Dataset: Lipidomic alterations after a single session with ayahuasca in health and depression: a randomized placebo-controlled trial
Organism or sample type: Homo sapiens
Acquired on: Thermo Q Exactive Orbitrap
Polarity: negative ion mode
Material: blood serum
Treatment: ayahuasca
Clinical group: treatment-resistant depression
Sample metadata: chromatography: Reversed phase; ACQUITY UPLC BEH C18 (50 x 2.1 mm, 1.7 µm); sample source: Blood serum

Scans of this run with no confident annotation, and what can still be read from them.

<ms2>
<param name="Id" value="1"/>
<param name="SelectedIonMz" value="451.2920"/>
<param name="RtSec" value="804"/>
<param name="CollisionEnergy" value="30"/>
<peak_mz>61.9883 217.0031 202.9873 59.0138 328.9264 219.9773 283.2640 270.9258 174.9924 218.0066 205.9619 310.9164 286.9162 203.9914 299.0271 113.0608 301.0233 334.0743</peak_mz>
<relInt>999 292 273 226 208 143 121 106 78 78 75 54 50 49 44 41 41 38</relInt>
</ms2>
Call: By mass alone: 59.0138 C2H3O2-. Ranked ion formulas (unconfirmed): C23H39N4O5- 0.12. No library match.

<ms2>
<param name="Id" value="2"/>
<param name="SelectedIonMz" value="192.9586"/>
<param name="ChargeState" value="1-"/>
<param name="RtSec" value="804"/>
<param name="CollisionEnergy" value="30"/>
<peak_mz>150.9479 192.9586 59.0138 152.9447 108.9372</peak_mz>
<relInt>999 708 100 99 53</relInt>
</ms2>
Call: Likely inorganic or metal-containing ion.

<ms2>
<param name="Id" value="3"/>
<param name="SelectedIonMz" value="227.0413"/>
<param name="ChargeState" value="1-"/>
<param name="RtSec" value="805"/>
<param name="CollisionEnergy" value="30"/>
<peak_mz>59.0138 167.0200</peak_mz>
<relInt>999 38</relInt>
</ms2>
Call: By mass alone: 59.0138 C2H3O2-. Ranked ion formulas (unconfirmed): C6H11O9- 0.42; C7H15O4S2- 0.31. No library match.
